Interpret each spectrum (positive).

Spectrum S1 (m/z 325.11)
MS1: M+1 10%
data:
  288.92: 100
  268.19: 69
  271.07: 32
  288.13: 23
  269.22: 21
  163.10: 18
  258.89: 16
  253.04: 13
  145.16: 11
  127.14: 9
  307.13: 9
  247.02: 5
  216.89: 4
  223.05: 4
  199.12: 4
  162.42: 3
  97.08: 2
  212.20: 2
Ion formula probably C12H21O10+. This spectrum alone may not be enough to confirm it. Retention 384 s. Energy setting: 35.

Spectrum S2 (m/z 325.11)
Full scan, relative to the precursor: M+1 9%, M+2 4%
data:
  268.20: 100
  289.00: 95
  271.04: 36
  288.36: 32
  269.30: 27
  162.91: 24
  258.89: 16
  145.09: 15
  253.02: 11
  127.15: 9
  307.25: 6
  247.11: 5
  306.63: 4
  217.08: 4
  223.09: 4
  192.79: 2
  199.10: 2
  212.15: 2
Ion formula probably C12H21O10+. This spectrum alone may not be enough to confirm it. Retention 386 s. Energy setting: 35.

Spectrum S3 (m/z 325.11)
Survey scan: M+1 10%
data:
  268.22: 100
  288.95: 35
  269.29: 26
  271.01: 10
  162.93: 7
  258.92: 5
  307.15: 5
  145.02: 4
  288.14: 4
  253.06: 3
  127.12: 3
Ion formula probably C12H21O10+. This spectrum alone may not be enough to confirm it. Retention 390 s. Energy setting: 35.

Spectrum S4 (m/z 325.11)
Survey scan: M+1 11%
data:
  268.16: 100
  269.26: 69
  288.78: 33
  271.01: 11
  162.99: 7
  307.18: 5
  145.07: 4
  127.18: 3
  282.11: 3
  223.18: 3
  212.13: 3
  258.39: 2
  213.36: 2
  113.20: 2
Ion formula probably C12H21O10+. This spectrum alone may not be enough to confirm it. Retention 392 s. Energy setting: 35.

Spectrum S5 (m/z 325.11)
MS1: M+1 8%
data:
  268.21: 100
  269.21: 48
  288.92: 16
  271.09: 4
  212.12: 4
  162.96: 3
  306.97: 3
Ion formula probably C12H21O10+. This spectrum alone may not be enough to confirm it. Retention 395 s. Energy setting: 35.

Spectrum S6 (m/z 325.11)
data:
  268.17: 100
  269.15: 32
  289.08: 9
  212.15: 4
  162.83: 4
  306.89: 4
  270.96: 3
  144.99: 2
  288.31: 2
Ion formula probably C12H21O10+. This spectrum alone may not be enough to confirm it. Retention 398 s. Energy setting: 35.

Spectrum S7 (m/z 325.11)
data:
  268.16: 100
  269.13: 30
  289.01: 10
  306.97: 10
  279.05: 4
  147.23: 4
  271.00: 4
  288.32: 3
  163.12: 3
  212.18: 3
Ion formula probably C12H21O10+. This spectrum alone may not be enough to confirm it. Retention 405 s. Energy setting: 35.

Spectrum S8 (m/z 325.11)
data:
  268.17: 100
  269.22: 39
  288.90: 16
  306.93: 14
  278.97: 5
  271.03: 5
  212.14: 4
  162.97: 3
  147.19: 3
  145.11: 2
Ion formula probably C12H21O10+. This spectrum alone may not be enough to confirm it. Retention 406 s. Energy setting: 35.

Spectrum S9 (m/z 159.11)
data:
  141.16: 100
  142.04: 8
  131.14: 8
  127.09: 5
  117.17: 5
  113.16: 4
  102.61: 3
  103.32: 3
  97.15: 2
Ion formula probably C7H15N2O2+. This spectrum alone may not be enough to confirm it. Retention 415 s. Energy setting: 35.

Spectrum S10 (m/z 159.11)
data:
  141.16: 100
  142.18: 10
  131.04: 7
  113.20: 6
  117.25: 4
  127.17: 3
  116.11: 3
Ion formula probably C7H15N2O2+. This spectrum alone may not be enough to confirm it. Retention 417 s. Energy setting: 35.

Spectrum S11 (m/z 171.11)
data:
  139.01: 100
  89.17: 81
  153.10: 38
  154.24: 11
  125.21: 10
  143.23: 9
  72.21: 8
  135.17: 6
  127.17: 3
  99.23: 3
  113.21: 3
Ion formula probably C8H15N2O2+. This spectrum alone may not be enough to confirm it. Retention 417 s. Energy setting: 35.

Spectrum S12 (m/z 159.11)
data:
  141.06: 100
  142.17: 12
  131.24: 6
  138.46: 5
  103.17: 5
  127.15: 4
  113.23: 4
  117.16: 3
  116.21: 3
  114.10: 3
Ion formula probably C7H15N2O2+. This spectrum alone may not be enough to confirm it. Retention 419 s. Energy setting: 35.

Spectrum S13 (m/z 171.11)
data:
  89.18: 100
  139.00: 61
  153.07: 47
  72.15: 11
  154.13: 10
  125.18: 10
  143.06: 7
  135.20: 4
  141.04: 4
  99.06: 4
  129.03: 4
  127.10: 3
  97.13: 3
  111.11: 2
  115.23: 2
Ion formula probably C8H15N2O2+. This spectrum alone may not be enough to confirm it. Retention 419 s. Energy setting: 35.

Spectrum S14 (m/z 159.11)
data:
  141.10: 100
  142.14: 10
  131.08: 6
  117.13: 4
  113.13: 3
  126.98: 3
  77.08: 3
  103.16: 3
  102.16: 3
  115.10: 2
Ion formula probably C7H15N2O2+. This spectrum alone may not be enough to confirm it. Retention 420 s. Energy setting: 35.

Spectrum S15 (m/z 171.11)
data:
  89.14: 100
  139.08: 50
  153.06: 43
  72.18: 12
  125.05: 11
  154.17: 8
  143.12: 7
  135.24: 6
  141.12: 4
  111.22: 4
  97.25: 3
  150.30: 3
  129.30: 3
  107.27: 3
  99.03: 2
Ion formula probably C8H15N2O2+. This spectrum alone may not be enough to confirm it. Retention 421 s. Energy setting: 35.

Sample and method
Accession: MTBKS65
